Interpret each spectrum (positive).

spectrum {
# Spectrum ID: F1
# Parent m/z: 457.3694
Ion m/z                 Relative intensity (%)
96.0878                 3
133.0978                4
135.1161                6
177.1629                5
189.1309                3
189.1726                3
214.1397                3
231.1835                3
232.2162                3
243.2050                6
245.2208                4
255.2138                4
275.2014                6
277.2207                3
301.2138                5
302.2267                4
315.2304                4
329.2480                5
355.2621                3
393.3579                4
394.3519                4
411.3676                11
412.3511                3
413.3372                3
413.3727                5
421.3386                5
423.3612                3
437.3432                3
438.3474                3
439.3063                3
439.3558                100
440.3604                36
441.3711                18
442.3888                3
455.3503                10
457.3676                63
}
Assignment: Likely formula C30H48O3 ([M+H]+, ion C30H49O3+). Estimated probability 0.79. It comes off at 5.7 min.
Fragment ions: 457.3676 C30H49O3+ (precursor); 439.3558 C30H47O2+ (loss of H2O); 413.3727 C29H49O+ (loss of CO2); 329.2480 C22H33O2+ (loss of C8H16O); 315.2304 C21H31O2+ (loss of C9H18O); 301.2138 C20H29O2+ (loss of C10H20O); 275.2014 C18H27O2+ (loss of C12H22O); 177.1629 C13H21+; 135.1161 C10H15+

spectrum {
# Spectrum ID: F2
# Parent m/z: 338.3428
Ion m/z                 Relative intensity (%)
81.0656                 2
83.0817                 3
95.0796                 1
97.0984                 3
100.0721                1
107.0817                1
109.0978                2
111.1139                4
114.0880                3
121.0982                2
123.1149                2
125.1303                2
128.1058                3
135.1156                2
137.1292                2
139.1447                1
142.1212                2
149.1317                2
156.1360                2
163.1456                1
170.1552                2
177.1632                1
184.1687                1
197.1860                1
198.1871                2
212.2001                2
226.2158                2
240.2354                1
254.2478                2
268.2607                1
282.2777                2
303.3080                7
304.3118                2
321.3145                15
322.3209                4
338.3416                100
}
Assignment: Likely the lipid FA 22:1 amide (C22H43NO, [M+H]+). Estimated probability 0.77. It comes off at 5.9 min.
Fragment ions: 338.3416 C22H44NO+ (precursor); 321.3145 C22H41O+ (loss of NH3); 282.2777 C18H36NO+ (loss of C4H8); 268.2607 C17H34NO+ (loss of C5H10); 254.2478 C16H32NO+ (loss of C6H12); 226.2158 C14H28NO+ (loss of C8H16); 212.2001 C13H26NO+ (loss of C9H18); 184.1687 C11H22NO+ (loss of C11H22); 177.1632 C13H21+ (loss of C9H23NO); 156.1360 C9H18NO+ (loss of C13H26); 149.1317 C11H17+ (loss of C11H27NO); 142.1212 C8H16NO+ (loss of C14H28); 135.1156 C10H15+; 128.1058 C7H14NO+; 125.1303 C9H17+; 123.1149 C9H15+

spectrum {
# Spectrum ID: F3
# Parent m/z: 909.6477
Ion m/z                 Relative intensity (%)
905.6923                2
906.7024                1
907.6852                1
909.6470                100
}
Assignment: Ion formula probably C46H94NaO15+. This ion alone may not settle the call. It comes off at 5.9 min.

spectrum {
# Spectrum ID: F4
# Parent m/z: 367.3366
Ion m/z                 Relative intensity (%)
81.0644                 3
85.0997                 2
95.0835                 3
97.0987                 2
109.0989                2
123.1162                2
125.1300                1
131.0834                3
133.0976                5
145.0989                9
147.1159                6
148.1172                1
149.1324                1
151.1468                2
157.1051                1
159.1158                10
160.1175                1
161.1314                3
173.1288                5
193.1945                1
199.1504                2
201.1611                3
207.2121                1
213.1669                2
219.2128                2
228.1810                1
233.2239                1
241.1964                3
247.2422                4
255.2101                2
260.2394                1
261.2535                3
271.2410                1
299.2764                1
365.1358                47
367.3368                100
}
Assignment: Ion formula probably C27H43+. It comes off at 5.7 min.

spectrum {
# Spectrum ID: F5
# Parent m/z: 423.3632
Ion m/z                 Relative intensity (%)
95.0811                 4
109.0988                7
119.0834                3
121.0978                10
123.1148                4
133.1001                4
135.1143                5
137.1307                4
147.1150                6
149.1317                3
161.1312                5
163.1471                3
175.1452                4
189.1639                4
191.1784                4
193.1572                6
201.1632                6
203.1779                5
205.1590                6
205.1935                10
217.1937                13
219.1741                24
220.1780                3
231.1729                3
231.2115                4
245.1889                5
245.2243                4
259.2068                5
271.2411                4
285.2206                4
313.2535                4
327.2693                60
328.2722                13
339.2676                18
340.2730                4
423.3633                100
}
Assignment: Likely formula C30H46O ([M+H]+, ion C30H47O+). Estimated probability 0.85. It comes off at 6.0 min.
Fragment ions: 423.3633 C30H47O+ (precursor); 339.2676 C24H35O+ (loss of C6H12); 327.2693 C23H35O+ (loss of C7H12); 313.2535 C22H33O+ (loss of C8H14); 285.2206 C20H29O+ (loss of C10H18); 271.2411 C20H31+ (loss of C10H16O); 259.2068 C18H27O+ (loss of C12H20); 245.2243 C18H29+ (loss of C12H18O); 245.1889 C17H25O+ (loss of C13H22); 231.2115 C17H27+ (loss of C13H20O); 231.1729 C16H23O+ (loss of C14H24); 219.1741 C15H23O+; 217.1937 C16H25+; 205.1935 C15H25+; 205.1590 C14H21O+; 203.1779 C15H23+; 201.1632 C15H21+; 193.1572 C13H21O+; 191.1784 C14H23+; 189.1639 C14H21+; 163.1471 C12H19+; 161.1312 C12H17+; 149.1317 C11H17+; 147.1150 C11H15+; 137.1307 C10H17+; 133.1001 C10H13+; 123.1148 C9H15+; 119.0834 C9H11+

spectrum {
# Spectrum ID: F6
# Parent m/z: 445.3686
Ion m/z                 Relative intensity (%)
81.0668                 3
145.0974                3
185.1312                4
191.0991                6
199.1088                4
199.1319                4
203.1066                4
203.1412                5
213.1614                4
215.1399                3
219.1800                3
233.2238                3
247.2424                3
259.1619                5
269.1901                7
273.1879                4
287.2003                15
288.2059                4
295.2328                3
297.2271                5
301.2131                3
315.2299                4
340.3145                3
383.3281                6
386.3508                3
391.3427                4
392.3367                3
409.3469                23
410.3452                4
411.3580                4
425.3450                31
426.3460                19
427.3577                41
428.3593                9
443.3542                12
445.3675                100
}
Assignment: Ion formula probably C29H49O3+. Estimated probability 0.83. It comes off at 5.7 min.
Fragment ions: 445.3675 C29H49O3+ (precursor); 427.3577 C29H47O2+ (loss of H2O); 409.3469 C29H45O+ (loss of 2 H2O); 383.3281 C27H43O+ (loss of C2H6O2); 315.2299 C21H31O2+ (loss of C8H18O); 301.2131 C20H29O2+ (loss of C9H20O); 287.2003 C19H27O2+ (loss of C10H22O); 247.2424 C18H31+ (loss of C11H18O3); 233.2238 C17H29+; 215.1399 C15H19O+; 213.1614 C16H21+; 203.1412 C14H19O+; 203.1066 C13H15O2+; 199.1319 C11H19O3+; 199.1088 C14H15O+; 185.1312 C14H17+
Ranked candidates for C29H48O3 [M+H]+: 23-methylergosta-7, 22-diene-3beta, 5alpha, 6beta-triol, CC(=CC(C)C1CCC2C3=CC(O)C4(O)CC(O)CCC4(C)C3CCC21C)C(C)C(C)C, p=0.06; CCC(CCC(C)C1CCC2=C3C(O)C4OC45CC(O)CCC5(C)C3CCC21C)C(C)C, p=0.04; CCC(CCC(C)C1CCC2C1(C)CCC1C23C=CC2(CC(O)CCC12C)OO3)C(C)C, p=0.03; something else, p=0.87

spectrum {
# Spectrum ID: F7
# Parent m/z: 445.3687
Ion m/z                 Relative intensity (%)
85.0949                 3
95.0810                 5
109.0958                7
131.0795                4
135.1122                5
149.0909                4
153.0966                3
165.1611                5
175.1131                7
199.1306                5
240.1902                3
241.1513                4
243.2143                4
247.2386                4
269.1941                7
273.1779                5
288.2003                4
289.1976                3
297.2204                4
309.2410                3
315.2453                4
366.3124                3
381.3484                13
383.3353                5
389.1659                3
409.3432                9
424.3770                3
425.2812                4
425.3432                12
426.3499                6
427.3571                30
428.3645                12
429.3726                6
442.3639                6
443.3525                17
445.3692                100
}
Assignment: Ion formula probably C29H49O3+. It comes off at 5.7 min.

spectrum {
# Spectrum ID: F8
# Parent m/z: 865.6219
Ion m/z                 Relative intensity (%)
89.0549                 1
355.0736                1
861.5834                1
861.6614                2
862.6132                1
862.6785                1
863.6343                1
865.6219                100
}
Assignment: Ion formula probably C44H90NaO14+. This ion alone may not settle the call. It comes off at 6.0 min.

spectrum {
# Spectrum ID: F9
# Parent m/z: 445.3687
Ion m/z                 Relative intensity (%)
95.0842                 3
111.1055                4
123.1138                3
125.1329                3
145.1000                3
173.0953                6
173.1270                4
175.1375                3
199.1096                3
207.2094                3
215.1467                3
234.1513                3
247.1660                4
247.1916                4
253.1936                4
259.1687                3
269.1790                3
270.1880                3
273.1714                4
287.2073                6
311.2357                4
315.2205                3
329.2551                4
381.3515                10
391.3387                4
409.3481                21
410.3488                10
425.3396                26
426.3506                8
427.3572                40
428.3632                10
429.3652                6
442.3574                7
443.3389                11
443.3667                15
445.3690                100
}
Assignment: Ion formula probably C29H49O3+. Estimated probability 0.81. It comes off at 5.7 min.
Fragment ions: 427.3572 C29H47O2+ (loss of H2O); 409.3481 C29H45O+ (loss of 2 H2O); 381.3515 C28H45+ (loss of CH2O2 + H2O); 259.1687 C17H23O2+ (loss of C12H26O); 247.1660 C16H23O2+ (loss of C13H26O); 207.2094 C15H27+; 199.1096 C14H15O+; 173.0953 C12H13O+; 145.1000 C11H13+; 125.1329 C9H17+; 95.0842 C7H11+
Ranked candidates for C29H48O3 [M+H]+: CCC(CCC(C)C1CCC2C3=C(CCC21C)C1(C)CCC(O)CC12OC2C3O)C(C)C, p=0.14; CCC(CCC(C)C1CCC2C1(C)CCC1C23C=CC2(CC(O)CCC12C)OO3)C(C)C, p=0.07; CC(=O)CC(C)CCCC(C)C1CCC2C3CC4OC45CC(O)CCC5(C)C3CCC12C, p=0.03; something else, p=0.76

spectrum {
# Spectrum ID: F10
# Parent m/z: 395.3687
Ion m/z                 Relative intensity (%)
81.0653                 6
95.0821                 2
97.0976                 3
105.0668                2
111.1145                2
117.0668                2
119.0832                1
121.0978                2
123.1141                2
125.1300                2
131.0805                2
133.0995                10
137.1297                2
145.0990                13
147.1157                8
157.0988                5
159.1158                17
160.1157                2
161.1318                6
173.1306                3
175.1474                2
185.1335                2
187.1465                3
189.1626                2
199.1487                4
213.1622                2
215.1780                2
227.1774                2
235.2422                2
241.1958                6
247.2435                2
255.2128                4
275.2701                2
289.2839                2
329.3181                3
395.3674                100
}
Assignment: Ion formula probably C29H47+. Class: Steroids and steroid derivatives. Estimated probability 0.88. It comes off at 6.0 min.
Fragment ions: 395.3674 C29H47+ (precursor); 329.3181 C24H41+ (loss of C5H6); 275.2701 C20H35+ (loss of C9H12); 247.2435 C18H31+ (loss of C11H16); 241.1958 C18H25+ (loss of C11H22); 235.2422 C17H31+ (loss of C12H16); 227.1774 C17H23+ (loss of C12H24); 215.1780 C16H23+ (loss of C13H24); 213.1622 C16H21+ (loss of C13H26); 199.1487 C15H19+ (loss of C14H28); 189.1626 C14H21+; 187.1465 C14H19+; 185.1335 C14H17+; 175.1474 C13H19+; 173.1306 C13H17+; 161.1318 C12H17+; 159.1158 C12H15+; 157.0988 C12H13+; 147.1157 C11H15+; 145.0990 C11H13+; 133.0995 C10H13+
Ranked candidates: Ikshusterol, CCC(CCC(C)C1CCC2C3C(O)C=C4CC(O)CCC4(C)C3CCC12C)C(C)C as [M+H-2H2O]+, p=0.19; Stigmast-4-ene-3,6-diol, CCC(CCC(C)C1CCC2C3CC(O)C4=CC(O)CCC4(C)C3CCC12C)C(C)C as [M+H-2H2O]+, p=0.04; CCC(CCC(C)C1CCC2C3C=CC4=CC=CCC4(C)C3CCC12C)C(C)C as [M+H]+, p=0.04; something else, p=0.73

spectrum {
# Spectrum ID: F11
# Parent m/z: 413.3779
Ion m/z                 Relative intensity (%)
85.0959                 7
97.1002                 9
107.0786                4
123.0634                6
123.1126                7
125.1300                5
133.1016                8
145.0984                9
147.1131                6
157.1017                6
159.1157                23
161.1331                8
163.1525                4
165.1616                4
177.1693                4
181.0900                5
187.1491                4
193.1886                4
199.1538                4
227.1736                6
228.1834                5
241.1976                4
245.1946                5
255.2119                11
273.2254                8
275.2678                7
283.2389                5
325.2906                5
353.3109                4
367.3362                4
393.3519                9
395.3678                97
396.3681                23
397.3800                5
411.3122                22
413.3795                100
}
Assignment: Ion formula probably C29H49O+. Class: Steroids and steroid derivatives. Estimated probability 0.87. It comes off at 5.6 min.
Fragment ions: 413.3795 C29H49O+ (precursor); 395.3678 C29H47+ (loss of H2O); 367.3362 C27H43+ (loss of C2H6O); 325.2906 C24H37+ (loss of C5H12O); 283.2389 C21H31+ (loss of C8H18O); 255.2119 C19H27+ (loss of C10H22O); 187.1491 C14H19+; 165.1616 C12H21+; 161.1331 C12H17+; 159.1157 C12H15+; 157.1017 C12H13+; 133.1016 C10H13+; 97.1002 C7H13+
Ranked candidates for C29H48O [M+H]+: 24-Methylenelophenol, C=C(CCC(C)C1CCC2C3=CCC4C(C)C(O)CCC4(C)C3CCC21C)C(C)C, p=0.11; C=C(C)C(CC)CCC(C)C1CCC2C3=CCC4CCCC(O)C4(C)C3CCC21C, p=0.06; 4,4-dimethyl-8,14-cholestadien-3beta-ol, CC(C)CCCC(C)C1CC=C2C3=C(CCC21C)C1(C)CCC(O)C(C)(C)C1CC3, p=0.05; something else, p=0.78

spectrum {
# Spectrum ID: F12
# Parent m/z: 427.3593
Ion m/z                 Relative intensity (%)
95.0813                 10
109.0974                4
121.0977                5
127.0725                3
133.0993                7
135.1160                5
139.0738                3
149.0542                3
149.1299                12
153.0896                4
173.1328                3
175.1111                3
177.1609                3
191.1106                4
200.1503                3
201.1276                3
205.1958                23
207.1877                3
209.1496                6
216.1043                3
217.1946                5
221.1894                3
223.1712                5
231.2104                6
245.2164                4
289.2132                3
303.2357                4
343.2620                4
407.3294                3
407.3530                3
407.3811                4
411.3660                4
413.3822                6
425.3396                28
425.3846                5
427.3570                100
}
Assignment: Ion formula probably C29H47O2+. This scan alone may not settle the call. It comes off at 5.7 min.

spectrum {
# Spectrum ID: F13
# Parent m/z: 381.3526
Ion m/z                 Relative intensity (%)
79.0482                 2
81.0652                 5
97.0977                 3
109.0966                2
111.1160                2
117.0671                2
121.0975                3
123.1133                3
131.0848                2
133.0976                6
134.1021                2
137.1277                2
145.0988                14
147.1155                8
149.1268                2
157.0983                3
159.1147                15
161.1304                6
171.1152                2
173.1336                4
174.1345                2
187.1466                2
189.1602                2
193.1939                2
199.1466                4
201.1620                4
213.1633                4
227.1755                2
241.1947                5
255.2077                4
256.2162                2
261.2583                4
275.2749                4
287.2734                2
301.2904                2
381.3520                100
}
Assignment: Ion formula probably C28H45+. This scan alone may not settle the call. Estimated probability 0.76. It comes off at 5.8 min.
Fragment ions: 381.3520 C28H45+ (precursor); 301.2904 C22H37+ (loss of C6H8); 287.2734 C21H35+ (loss of C7H10); 275.2749 C20H35+ (loss of C8H10); 261.2583 C19H33+ (loss of C9H12); 255.2077 C19H27+ (loss of C9H18); 241.1947 C18H25+ (loss of C10H20); 213.1633 C16H21+ (loss of C12H24); 201.1620 C15H21+ (loss of C13H24); 199.1466 C15H19+ (loss of C13H26); 193.1939 C14H25+ (loss of C14H20); 187.1466 C14H19+ (loss of C14H26); 173.1336 C13H17+; 171.1152 C13H15+; 161.1304 C12H17+; 159.1147 C12H15+; 147.1155 C11H15+; 145.0988 C11H13+; 131.0848 C10H11+; 111.1160 C8H15+

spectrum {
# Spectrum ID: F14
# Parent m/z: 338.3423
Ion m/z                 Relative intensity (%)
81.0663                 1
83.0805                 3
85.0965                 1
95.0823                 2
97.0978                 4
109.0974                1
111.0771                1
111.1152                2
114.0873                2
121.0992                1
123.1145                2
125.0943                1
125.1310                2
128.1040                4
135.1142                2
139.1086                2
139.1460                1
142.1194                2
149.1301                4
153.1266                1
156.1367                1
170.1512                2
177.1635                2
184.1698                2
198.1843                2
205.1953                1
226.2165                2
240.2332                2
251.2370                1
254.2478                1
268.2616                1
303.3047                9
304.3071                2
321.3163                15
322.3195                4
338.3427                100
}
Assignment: A weak lead: FA 22:1 amide, C22H43NO, [M+H]+. Estimated probability 0.50. It comes off at 5.9 min.
Fragment ions: 338.3427 C22H44NO+ (precursor); 321.3163 C22H41O+ (loss of NH3); 303.3047 C22H39+ (loss of H2O + NH3); 268.2616 C17H34NO+ (loss of C5H10); 254.2478 C16H32NO+ (loss of C6H12); 251.2370 C17H31O+ (loss of C5H13N); 240.2332 C15H30NO+ (loss of C7H14); 226.2165 C14H28NO+ (loss of C8H16); 198.1843 C12H24NO+ (loss of C10H20); 184.1698 C11H22NO+ (loss of C11H22); 177.1635 C13H21+ (loss of C9H23NO); 156.1367 C9H18NO+ (loss of C13H26); 153.1266 C10H17O+ (loss of C12H27N); 149.1301 C11H17+ (loss of C11H27NO); 139.1460 C10H19+ (loss of C12H25NO); 125.1310 C9H17+; 125.0943 C8H13O+; 121.0992 C9H13+; 111.1152 C8H15+

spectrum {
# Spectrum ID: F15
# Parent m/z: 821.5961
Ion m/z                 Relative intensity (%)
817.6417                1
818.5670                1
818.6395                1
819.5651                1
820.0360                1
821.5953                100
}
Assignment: Ion formula probably C42H86NaO13+. This ion alone may not settle the call. It comes off at 5.9 min.

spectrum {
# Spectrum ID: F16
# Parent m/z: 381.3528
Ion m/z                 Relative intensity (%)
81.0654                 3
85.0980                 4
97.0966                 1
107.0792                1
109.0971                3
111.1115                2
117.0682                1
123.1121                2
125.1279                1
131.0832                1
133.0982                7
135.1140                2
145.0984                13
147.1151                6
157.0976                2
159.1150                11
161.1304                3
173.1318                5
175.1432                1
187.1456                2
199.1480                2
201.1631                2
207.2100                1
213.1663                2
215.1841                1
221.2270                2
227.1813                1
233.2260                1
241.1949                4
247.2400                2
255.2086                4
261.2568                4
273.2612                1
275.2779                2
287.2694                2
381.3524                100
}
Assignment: Likely formula C28H48O2 ([M+H-2H2O]+, ion C28H45+). Class: Steroids and steroid derivatives. Estimated probability 0.78. It comes off at 5.8 min.
Fragment ions: 381.3524 C28H45+ (precursor); 287.2694 C21H35+ (loss of C7H10); 261.2568 C19H33+ (loss of C9H12); 255.2086 C19H27+ (loss of C9H18); 247.2400 C18H31+ (loss of C10H14); 241.1949 C18H25+ (loss of C10H20); 233.2260 C17H29+ (loss of C11H16); 221.2270 C16H29+ (loss of C12H16); 207.2100 C15H27+ (loss of C13H18); 201.1631 C15H21+ (loss of C13H24); 199.1480 C15H19+ (loss of C13H26); 187.1456 C14H19+ (loss of C14H26); 173.1318 C13H17+; 161.1304 C12H17+; 159.1150 C12H15+; 147.1151 C11H15+; 117.0682 C9H9+
Ranked candidates for C28H48O2 [M+H-2H2O]+: CC(C)C(C)CCC(C)C1CCC2C3C(O)C=C4CC(O)CCC4(C)C3CCC12C, p=0.10; something else, p=0.90

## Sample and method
Species: Homo sapiens
Instrument: maXis
Clinical group: healthy
Material: skin
Dataset: DrugMetabolism
